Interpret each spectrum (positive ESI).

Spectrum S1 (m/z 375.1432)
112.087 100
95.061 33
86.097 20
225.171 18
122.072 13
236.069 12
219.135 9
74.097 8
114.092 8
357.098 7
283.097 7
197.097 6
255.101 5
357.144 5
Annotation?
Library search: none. Formula: undetermined. Small ions: 122.072 C6H8N3+, 114.092 C6H12NO+, 112.087 C5H10N3+, 95.061 C5H7N2+, 86.097 C5H12N+. Often a marker: 86.097 (leucine or isoleucine immonium); isomers are possible. Observed at 1.8 min.

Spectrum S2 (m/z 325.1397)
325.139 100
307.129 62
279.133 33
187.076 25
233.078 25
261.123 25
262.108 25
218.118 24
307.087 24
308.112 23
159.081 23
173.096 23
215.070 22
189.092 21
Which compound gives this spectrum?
Best ion formula, uncertain: C15H21N2O6+. Observed at 2.0 min.
Annotated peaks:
  159.081 = C11H11O+
  173.096 = C12H13O+
  187.076 = C12H11O2+
  189.092 = C12H13O2+
  215.070 = C13H11O3+
  218.118 = C13H16NO2+
  233.078 = C8H13N2O6+ loss of C7H8
  262.108 = C14H16NO4+ loss of CH5NO2
  307.129 = C15H19N2O5+ loss of H2O
  325.139 = precursor

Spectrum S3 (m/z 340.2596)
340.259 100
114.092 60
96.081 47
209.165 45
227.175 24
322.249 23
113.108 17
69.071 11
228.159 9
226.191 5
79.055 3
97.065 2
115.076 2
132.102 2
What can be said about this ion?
[M+H]+ of C18H33N3O3, probably O=C1CCCCCNC(=O)CCCCCNC(=O)CCCCCN1. Likely class: Lactams. Observed at 2.2 min.
Annotated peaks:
  69.071 = C5H9+
  79.055 = C6H7+
  96.081 = C6H10N+
  97.065 = C6H9O+
  113.108 = C6H13N2+
  114.092 = C6H12NO+
  209.165 = C12H21N2O+
  227.175 = C12H23N2O2+
  228.159 = C12H22NO3+
  340.259 = precursor
Chance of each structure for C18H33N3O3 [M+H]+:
  0.75 O=C1CCCCCNC(=O)CCCCCNC(=O)CCCCCN1
  0.25 something else

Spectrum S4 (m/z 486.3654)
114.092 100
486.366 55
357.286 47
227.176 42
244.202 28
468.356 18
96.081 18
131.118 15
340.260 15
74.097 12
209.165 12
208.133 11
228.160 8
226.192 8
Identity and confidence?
Likely formula C24H47N5O5 ([M+H]+, ion C24H48N5O5+). Observed at 2.2 min.
Annotated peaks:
  74.097 = C4H12N+
  96.081 = C6H10N+
  114.092 = C6H12NO+
  131.118 = C6H15N2O+
  208.133 = C12H18NO2+
  209.165 = C12H21N2O+
  226.192 = C12H24N3O+
  227.176 = C12H23N2O2+
  228.160 = C12H22NO3+
  468.356 = C24H46N5O4+ loss of H2O
  486.366 = precursor

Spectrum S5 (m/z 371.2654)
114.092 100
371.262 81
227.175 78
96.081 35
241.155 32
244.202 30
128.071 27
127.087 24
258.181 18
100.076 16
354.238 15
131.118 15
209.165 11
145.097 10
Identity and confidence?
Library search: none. Formula: undetermined. Small ions: 145.097 C6H13N2O2+, 131.118 C6H15N2O+, 128.071 C6H10NO2+, 127.087 C6H11N2O+, 114.092 C6H12NO+, 100.076 C5H10NO+, 96.081 C6H10N+. Observed at 1.8 min.

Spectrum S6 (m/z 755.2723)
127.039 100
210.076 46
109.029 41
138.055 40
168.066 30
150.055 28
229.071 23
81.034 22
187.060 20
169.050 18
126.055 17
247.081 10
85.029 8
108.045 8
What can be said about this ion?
Best ion formula, uncertain: C30H47N2O20+. Observed at 2.3 min.
Annotated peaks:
  81.034 = C5H5O+
  85.029 = C4H5O2+
  108.045 = C6H6NO+
  109.029 = C6H5O2+
  126.055 = C6H8NO2+
  127.039 = C6H7O3+
  138.055 = C7H8NO2+
  150.055 = C8H8NO2+
  168.066 = C8H10NO3+
  169.050 = C8H9O4+
  187.060 = C8H11O5+
  210.076 = C10H12NO4+
  229.071 = C10H13O6+
  247.081 = C10H15O7+

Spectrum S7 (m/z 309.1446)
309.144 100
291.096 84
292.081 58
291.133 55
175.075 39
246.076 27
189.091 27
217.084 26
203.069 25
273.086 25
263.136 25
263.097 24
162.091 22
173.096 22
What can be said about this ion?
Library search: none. Formula: undetermined. Small ions: 173.096 C12H13O+. Observed at 2.4 min.

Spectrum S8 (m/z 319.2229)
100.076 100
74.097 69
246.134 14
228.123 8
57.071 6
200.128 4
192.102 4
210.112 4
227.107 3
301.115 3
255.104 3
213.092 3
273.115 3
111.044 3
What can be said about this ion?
Likely formula C15H27NO5 ([M+NH4]+, ion C15H31N2O5+). A better scan would help confirm this. Observed at 2.4 min.
Annotated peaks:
  57.071 = C4H9+
  74.097 = C4H12N+
  100.076 = C5H10NO+
  200.128 = C10H18NO3+
  246.134 = C11H20NO5+ loss of C4H11N

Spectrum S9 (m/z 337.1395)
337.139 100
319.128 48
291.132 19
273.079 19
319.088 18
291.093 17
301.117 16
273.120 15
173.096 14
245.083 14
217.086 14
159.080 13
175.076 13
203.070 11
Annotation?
Likely formula C16H20N2O6 ([M+H]+, ion C16H21N2O6+). A better scan would help confirm this. Observed at 1.8 min.
Annotated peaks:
  159.080 = C11H11O+
  173.096 = C12H13O+
  175.076 = C11H11O2+
  203.070 = C12H11O3+
  217.086 = C13H13O3+
  337.139 = precursor

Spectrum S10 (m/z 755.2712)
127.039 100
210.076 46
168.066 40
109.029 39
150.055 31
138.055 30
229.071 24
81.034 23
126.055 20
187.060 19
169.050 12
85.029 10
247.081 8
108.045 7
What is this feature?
Best ion formula, uncertain: C30H47N2O20+. Observed at 2.2 min.
Annotated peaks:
  81.034 = C5H5O+
  85.029 = C4H5O2+
  108.045 = C6H6NO+
  109.029 = C6H5O2+
  126.055 = C6H8NO2+
  127.039 = C6H7O3+
  138.055 = C7H8NO2+
  150.055 = C8H8NO2+
  168.066 = C8H10NO3+
  169.050 = C8H9O4+
  187.060 = C8H11O5+
  210.076 = C10H12NO4+
  229.071 = C10H13O6+
  247.081 = C10H15O7+

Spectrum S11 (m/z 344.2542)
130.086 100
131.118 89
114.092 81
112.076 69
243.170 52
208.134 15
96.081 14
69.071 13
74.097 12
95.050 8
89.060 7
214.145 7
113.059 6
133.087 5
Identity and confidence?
Best ion formula, uncertain: C17H34N3O4+. A better scan would help confirm this. Observed at 2.3 min.
Annotated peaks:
  69.071 = C5H9+
  74.097 = C4H12N+
  95.050 = C6H7O+
  96.081 = C6H10N+
  112.076 = C6H10NO+
  113.059 = C6H9O2+
  114.092 = C6H12NO+
  130.086 = C6H12NO2+
  131.118 = C6H15N2O+
  214.145 = C11H20NO3+
  243.170 = C12H23N2O3+

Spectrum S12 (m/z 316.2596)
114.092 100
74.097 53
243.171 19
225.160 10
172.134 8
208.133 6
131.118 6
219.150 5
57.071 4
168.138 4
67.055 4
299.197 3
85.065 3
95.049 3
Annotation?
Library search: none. Candidate ion formulas, none certain: C16H34N3O3+ 0.52. Top candidate: [M+H]+ of C16H33N3O3. Under C16H34N3O3+: fragment formulas: 243.171 C12H23N2O3+, 172.134 C9H18NO2+, 131.118 C6H15N2O+, 114.092 C6H12NO+, 74.097 C4H12N+, 57.071 C4H9+. Observed at 2.0 min.

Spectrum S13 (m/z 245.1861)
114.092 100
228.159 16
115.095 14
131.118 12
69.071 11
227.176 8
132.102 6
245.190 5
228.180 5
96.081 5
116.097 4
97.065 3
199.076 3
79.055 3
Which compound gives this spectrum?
Tentatively N-(6-aminohexanoyl)-6-aminohexanoic acid, NCCCCCC(=O)NCCCCCC(=O)O (C12H24N2O3, [M+H]+). Likely class: Fatty Acyls. Observed at 2.2 min.
Annotated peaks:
  69.071 = C5H9+
  96.081 = C6H10N+
  114.092 = C6H12NO+
  131.118 = C6H15N2O+
  132.102 = C6H14NO2+
  227.176 = C12H23N2O2+ loss of H2O
Chance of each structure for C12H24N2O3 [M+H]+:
  0.67 N-(6-aminohexanoyl)-6-aminohexanoic acid, NCCCCCC(=O)NCCCCCC(=O)O
  0.33 something else

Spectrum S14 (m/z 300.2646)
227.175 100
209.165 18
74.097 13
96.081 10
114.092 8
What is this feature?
Best ion formula, uncertain: C16H34N3O2+. Observed at 1.9 min.
Annotated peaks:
  74.097 = C4H12N+
  96.081 = C6H10N+
  114.092 = C6H12NO+
  227.175 = C12H23N2O2+ loss of C4H11N

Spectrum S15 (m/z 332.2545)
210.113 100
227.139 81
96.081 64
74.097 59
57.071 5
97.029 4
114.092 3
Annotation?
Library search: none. Formula: undetermined. Small ions: 96.081 C6H10N+, 74.097 C4H12N+. Observed at 2.5 min.

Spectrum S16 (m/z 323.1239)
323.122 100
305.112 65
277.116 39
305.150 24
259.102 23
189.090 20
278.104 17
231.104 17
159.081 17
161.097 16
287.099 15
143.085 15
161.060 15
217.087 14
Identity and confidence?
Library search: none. Formula: undetermined. Precursor loses CH3NO to 278.104. Observed at 1.9 min.

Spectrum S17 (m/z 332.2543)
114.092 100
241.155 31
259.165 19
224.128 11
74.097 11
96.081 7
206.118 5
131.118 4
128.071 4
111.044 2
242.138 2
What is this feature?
Best ion formula, uncertain: C16H34N3O4+. Observed at 2.2 min.
Annotated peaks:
  74.097 = C4H12N+
  96.081 = C6H10N+
  114.092 = C6H12NO+
  259.165 = C12H23N2O4+ loss of C4H11N

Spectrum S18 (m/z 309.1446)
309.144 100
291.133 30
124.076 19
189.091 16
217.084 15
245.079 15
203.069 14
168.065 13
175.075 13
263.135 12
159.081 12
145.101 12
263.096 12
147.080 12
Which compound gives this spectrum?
The ion is C15H21N2O5+. A better scan would help confirm this. Observed at 2.2 min.
Annotated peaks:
  124.076 = C7H10NO+
  145.101 = C11H13+
  147.080 = C10H11O+
  159.081 = C11H11O+
  168.065 = C8H10NO3+
  309.144 = precursor

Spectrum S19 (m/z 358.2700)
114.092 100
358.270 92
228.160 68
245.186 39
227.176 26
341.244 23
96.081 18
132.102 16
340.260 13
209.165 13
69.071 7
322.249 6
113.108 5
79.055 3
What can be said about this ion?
[M+H]+ of C18H35N3O4, probably 6-[6-(6-aminohexanoylamino)hexanoylamino]hexanoic acid, NCCCCCC(=O)NCCCCCC(=O)NCCCCCC(=O)O. Observed at 2.3 min.
Annotated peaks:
  69.071 = C5H9+
  96.081 = C6H10N+
  113.108 = C6H13N2+
  114.092 = C6H12NO+ from *C(=O)CCCCCN
  132.102 = C6H14NO2+ from *NCCCCCC(=O)O
  209.165 = C12H21N2O+
  227.176 = C12H23N2O2+ from *C(=O)CCCCCNC(=O)CCCCCN
  228.160 = C12H22NO3+ from *CCCCCC(=O)NCCCCCC(=O)O
  245.186 = C12H25N2O3+ from *NCCCCCC(=O)NCCCCCC(=O)O
  322.249 = C18H32N3O2+ loss of 2 H2O
  340.260 = C18H34N3O3+ loss of H2O
  358.270 = precursor
Chance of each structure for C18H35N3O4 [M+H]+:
  0.71 6-[6-(6-aminohexanoylamino)hexanoylamino]hexanoic acid, NCCCCCC(=O)NCCCCCC(=O)NCCCCCC(=O)O
  0.29 something else

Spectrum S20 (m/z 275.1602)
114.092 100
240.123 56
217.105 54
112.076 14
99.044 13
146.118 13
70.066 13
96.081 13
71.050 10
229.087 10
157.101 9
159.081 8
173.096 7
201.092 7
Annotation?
The ion is C12H23N2O5+. Likely class: Carboxylic acids and derivatives. A better scan would help confirm this. Observed at 1.8 min.
Annotated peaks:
  70.066 = C4H8N+
  71.050 = C4H7O+
  96.081 = C6H10N+
  99.044 = C5H7O2+
  112.076 = C6H10NO+
  114.092 = C6H12NO+
  146.118 = C7H16NO2+
  159.081 = C11H11O+
  240.123 = C12H18NO4+ loss of H2O + NH3

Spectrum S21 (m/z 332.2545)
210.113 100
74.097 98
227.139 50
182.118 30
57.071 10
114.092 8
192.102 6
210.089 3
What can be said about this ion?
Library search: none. Candidate ion formulas, none certain: C16H34N3O4+ 0.17. Small ions: 114.092 C6H12NO+, 74.097 C4H12N+. Observed at 2.0 min.

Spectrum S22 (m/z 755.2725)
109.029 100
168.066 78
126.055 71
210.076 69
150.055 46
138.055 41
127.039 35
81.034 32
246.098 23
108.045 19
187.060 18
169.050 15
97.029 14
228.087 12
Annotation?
Best ion formula, uncertain: C30H47N2O20+. Observed at 2.5 min.
Annotated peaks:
  81.034 = C5H5O+
  97.029 = C5H5O2+
  108.045 = C6H6NO+
  109.029 = C6H5O2+
  126.055 = C6H8NO2+
  127.039 = C6H7O3+
  138.055 = C7H8NO2+
  150.055 = C8H8NO2+
  168.066 = C8H10NO3+
  169.050 = C8H9O4+
  210.076 = C10H12NO4+
  228.087 = C10H14NO5+
  246.098 = C10H16NO6+

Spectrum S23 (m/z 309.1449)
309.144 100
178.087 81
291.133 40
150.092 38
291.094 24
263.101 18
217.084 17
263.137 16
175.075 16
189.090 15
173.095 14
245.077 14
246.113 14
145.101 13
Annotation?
The ion is C15H21N2O5+. A better scan would help confirm this. Observed at 2.1 min.
Annotated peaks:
  145.101 = C11H13+
  150.092 = C9H12NO+
  175.075 = C11H11O2+
  178.087 = C10H12NO2+
  246.113 = C14H16NO3+ loss of CH5NO2
  309.144 = precursor

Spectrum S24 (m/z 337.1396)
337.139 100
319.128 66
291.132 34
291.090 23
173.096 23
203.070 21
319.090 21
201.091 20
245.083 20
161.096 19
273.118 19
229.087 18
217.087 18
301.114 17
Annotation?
Likely formula C16H20N2O6 ([M+H]+, ion C16H21N2O6+). A better scan would help confirm this. Observed at 2.1 min.
Annotated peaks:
  161.096 = C11H13O+
  173.096 = C12H13O+
  201.091 = C13H13O2+
  203.070 = C12H11O3+
  217.087 = C13H13O3+
  229.087 = C14H13O3+
  245.083 = C14H13O4+ loss of C2H8N2O2
  337.139 = precursor

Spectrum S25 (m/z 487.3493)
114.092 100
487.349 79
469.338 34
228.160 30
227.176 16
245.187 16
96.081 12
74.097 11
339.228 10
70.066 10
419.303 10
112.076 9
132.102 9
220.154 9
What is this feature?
Likely formula C24H46N4O6 ([M+H]+, ion C24H47N4O6+). Observed at 2.5 min.
Annotated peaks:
  70.066 = C4H8N+
  74.097 = C4H12N+
  96.081 = C6H10N+
  112.076 = C6H10NO+
  114.092 = C6H12NO+
  132.102 = C6H14NO2+
  227.176 = C12H23N2O2+
  228.160 = C12H22NO3+
  245.187 = C12H25N2O3+
  419.303 = C23H39N4O3+ loss of CH8O3
  487.349 = precursor

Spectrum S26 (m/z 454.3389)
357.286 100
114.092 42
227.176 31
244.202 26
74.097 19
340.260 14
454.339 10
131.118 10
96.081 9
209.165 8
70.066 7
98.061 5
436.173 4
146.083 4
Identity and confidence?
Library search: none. Formula: undetermined. Small ions: 131.118 C6H15N2O+, 114.092 C6H12NO+, 98.061 C5H8NO+, 96.081 C6H10N+, 74.097 C4H12N+, 70.066 C4H8N+. Observed at 2.3 min.

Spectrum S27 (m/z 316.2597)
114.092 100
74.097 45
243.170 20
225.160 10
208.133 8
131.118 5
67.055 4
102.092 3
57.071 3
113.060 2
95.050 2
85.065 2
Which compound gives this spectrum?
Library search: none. Candidate ion formulas, none certain: C16H34N3O3+ 0.81. Top candidate: [M+H]+ of C16H33N3O3. Under C16H34N3O3+: main product ions: 243.170 C12H23N2O3+, 131.118 C6H15N2O+, 114.092 C6H12NO+, 74.097 C4H12N+. Observed at 2.1 min.

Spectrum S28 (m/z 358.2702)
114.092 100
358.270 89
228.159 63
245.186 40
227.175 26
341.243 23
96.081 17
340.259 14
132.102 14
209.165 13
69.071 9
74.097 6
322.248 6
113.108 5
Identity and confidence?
[M+H]+ of C18H35N3O4, probably 6-[6-(6-aminohexanoylamino)hexanoylamino]hexanoic acid, NCCCCCC(=O)NCCCCCC(=O)NCCCCCC(=O)O. Observed at 2.4 min.
Annotated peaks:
  69.071 = C5H9+
  74.097 = C4H12N+ from *CCCCN
  96.081 = C6H10N+
  113.108 = C6H13N2+
  114.092 = C6H12NO+ from *C(=O)CCCCCN
  132.102 = C6H14NO2+ from *NCCCCCC(=O)O
  209.165 = C12H21N2O+
  227.175 = C12H23N2O2+ from *C(=O)CCCCCNC(=O)CCCCCN
  228.159 = C12H22NO3+ from *CCCCCC(=O)NCCCCCC(=O)O
  358.270 = precursor
Chance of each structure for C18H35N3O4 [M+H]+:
  0.71 6-[6-(6-aminohexanoylamino)hexanoylamino]hexanoic acid, NCCCCCC(=O)NCCCCCC(=O)NCCCCCC(=O)O
  0.29 something else

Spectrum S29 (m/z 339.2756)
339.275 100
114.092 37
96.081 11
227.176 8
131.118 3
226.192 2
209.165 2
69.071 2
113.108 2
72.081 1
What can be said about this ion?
Best ion formula, uncertain: C18H35N4O2+. Observed at 2.3 min.
Annotated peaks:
  69.071 = C5H9+
  96.081 = C6H10N+
  113.108 = C6H13N2+
  114.092 = C6H12NO+
  131.118 = C6H15N2O+
  209.165 = C12H21N2O+
  226.192 = C12H24N3O+
  227.176 = C12H23N2O2+
  339.275 = precursor

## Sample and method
Source given for the study: environmental samples
Mass spectrometer: Q Exactive HF
Preparation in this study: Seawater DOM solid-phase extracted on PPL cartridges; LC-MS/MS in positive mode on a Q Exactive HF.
Sample: extract: PPL solid-phase extraction; material: seawater dissolved organic matter; setting: incubation experiment E1; method: LC-MS/MS positive mode, Q Exactive HF
Study: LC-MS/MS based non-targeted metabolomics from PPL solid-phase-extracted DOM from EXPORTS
